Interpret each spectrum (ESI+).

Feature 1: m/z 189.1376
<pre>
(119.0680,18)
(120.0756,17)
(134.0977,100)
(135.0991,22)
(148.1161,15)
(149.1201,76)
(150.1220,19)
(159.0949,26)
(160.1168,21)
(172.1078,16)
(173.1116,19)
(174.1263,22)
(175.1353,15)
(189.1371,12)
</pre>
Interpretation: Tentative composition C12H17N2+. A better scan would help confirm this. Retention time: 686 s.

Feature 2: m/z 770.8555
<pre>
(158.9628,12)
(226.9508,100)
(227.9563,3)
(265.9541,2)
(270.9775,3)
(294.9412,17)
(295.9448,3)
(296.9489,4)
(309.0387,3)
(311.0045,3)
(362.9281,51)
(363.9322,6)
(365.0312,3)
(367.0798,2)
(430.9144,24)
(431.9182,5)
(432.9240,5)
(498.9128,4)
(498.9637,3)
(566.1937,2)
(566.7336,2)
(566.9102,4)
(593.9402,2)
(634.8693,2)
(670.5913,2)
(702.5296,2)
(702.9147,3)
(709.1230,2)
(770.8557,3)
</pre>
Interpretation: Likely salt cluster ion: C11H7O18F6Na10+. A better scan would help confirm this. Confidence 0.88. Retention time: 690 s.

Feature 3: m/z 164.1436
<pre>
(103.0550,14)
(106.0659,21) "C7H8N+ (loss of C4H10)"
(119.0747,12)
(120.0800,24) "C8H10N+ (loss of C3H8)"
(120.0998,4)
(121.0876,11)
(122.1081,9)
(132.0848,7)
(133.0943,14)
(133.9912,14)
(134.0963,95) "C9H12N+ (loss of C2H6)"
(135.1051,100)
(136.0741,13)
(136.1063,23)
(144.0684,10)
(146.0952,12)
(148.1095,22)
(149.1172,22)
(150.1315,12)
(164.1443,8) "C11H18N+ (precursor)"
</pre>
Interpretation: C11H18N+; most likely C11H17N as [M+H]+. No structure assigned. A better scan would help confirm this. Confidence 0.90. Retention time: 690 s.

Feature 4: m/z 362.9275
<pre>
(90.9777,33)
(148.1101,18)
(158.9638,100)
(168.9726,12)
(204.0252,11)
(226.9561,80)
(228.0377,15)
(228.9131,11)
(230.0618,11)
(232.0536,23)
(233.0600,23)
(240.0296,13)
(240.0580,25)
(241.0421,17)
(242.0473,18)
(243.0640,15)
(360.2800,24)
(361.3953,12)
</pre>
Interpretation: Reads as inorganic or metal-containing ion. A better scan would help confirm this. Confidence 0.73. Retention time: 691 s.

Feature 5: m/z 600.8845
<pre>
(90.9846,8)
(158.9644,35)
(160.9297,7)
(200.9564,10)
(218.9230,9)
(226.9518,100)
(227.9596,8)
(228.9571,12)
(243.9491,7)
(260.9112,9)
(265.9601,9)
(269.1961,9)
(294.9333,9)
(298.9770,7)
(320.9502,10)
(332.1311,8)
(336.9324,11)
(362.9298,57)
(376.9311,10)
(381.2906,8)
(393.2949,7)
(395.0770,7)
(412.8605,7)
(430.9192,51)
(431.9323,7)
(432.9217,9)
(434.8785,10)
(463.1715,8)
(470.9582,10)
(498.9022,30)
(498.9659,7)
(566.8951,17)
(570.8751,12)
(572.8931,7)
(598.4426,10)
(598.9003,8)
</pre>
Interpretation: Reads as inorganic or metal-containing ion. Confidence 0.80. Retention time: 694 s.

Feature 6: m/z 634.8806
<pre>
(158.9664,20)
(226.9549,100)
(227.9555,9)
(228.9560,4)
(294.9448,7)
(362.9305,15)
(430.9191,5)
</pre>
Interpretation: Reads as inorganic or metal-containing ion. Confidence 0.80. Retention time: 715 s.

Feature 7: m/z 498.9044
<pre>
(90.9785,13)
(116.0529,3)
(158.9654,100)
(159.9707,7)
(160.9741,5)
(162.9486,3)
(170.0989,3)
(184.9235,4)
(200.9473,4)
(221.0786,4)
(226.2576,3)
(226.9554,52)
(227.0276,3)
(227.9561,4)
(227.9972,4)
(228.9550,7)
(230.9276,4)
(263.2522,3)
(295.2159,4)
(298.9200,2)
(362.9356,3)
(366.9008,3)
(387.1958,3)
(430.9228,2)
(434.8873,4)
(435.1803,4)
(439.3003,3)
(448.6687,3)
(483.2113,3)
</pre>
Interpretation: Reads as inorganic or metal-containing ion. Confidence 0.80. Retention time: 715 s.

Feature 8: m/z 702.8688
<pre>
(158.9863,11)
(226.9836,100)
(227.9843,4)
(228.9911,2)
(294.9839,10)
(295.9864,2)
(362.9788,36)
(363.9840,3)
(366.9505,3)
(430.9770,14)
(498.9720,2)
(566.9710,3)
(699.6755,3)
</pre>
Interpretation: Likely salt cluster ion: C10H6O16F6Na9+. A better scan would help confirm this. Confidence 0.87. Retention time: 721 s.

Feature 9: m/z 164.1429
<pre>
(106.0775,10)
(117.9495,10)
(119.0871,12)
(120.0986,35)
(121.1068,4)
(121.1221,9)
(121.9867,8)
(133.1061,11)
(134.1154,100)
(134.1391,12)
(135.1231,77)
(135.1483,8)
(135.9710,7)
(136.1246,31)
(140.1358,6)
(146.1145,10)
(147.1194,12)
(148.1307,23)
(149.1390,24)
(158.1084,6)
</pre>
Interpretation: Tentative composition C11H18N+. A better scan would help confirm this. Some main peaks are unassigned, so the spectrum may be mixed. Retention time: 721 s.

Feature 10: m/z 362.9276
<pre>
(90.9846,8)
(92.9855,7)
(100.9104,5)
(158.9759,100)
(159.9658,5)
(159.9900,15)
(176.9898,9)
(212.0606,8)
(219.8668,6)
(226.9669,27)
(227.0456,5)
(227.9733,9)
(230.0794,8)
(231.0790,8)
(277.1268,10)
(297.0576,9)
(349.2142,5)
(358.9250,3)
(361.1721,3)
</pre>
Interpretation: Reads as inorganic or metal-containing ion. A better scan would help confirm this. Confidence 0.78. Retention time: 722 s.

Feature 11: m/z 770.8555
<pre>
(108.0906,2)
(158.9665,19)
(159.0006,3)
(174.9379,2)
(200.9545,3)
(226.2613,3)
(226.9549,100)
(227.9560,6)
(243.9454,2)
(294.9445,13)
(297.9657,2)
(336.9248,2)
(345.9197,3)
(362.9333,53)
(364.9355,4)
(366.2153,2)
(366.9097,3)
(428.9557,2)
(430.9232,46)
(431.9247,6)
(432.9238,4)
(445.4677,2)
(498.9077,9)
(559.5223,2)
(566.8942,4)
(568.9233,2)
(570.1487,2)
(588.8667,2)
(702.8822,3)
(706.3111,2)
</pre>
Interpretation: Likely salt cluster ion: C11H7O18F6Na10+. A better scan would help confirm this. Confidence 0.88. Retention time: 723 s.

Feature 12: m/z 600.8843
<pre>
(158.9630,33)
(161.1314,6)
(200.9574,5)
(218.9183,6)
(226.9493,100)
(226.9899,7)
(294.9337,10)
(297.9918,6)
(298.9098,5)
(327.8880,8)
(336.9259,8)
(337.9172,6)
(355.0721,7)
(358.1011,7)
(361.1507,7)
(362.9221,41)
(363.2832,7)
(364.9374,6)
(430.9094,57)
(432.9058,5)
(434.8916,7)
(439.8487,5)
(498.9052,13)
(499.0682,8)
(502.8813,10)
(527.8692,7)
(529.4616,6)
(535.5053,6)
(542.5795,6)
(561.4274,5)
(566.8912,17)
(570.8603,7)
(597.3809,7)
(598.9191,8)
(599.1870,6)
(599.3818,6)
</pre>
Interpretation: Reads as inorganic or metal-containing ion. A better scan would help confirm this. Confidence 0.78. Retention time: 728 s.

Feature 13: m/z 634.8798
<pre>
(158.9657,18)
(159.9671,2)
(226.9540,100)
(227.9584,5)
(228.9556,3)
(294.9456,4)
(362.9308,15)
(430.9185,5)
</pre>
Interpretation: Reads as inorganic or metal-containing ion. Confidence 0.80. Retention time: 745 s.

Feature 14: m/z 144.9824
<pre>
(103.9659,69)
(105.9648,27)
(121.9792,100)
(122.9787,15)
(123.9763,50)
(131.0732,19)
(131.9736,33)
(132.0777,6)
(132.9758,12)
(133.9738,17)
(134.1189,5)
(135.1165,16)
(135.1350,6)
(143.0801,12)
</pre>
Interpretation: Reads as inorganic or metal-containing ion. Confidence 0.80. Retention time: 747 s.

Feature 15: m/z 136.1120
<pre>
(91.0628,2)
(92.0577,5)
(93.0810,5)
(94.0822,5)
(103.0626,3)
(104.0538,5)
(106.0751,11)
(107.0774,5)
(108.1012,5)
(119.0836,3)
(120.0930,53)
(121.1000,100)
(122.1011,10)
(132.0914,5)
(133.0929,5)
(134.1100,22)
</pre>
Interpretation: Composition C9H14N+; not identified further. A better scan would help confirm this. Retention time: 747 s.

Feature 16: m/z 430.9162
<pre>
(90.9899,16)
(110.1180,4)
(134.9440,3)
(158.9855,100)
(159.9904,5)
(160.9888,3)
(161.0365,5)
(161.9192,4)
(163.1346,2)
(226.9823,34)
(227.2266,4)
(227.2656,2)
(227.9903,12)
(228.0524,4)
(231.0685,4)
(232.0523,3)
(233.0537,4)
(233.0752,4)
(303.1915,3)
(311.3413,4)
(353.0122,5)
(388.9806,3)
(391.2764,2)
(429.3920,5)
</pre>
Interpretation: Reads as inorganic or metal-containing ion. A better scan would help confirm this. Confidence 0.58. Retention time: 749 s.

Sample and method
Organism listed for the study: Scleractinia
Mass spectrometer: maXis
Preparation in this study: Scrapings from ARMS units extracted and analysed by LC-MS/MS on a Bruker maXis qTOF.
Material: ARMS unit scrapings
Method: maXis qTOF LC-MS
Setting: coral reef with pH gradient, Papua New Guinea
Data set: Papua New Guinea pH gradient ARMS
Tags: marine, coral, ARMS
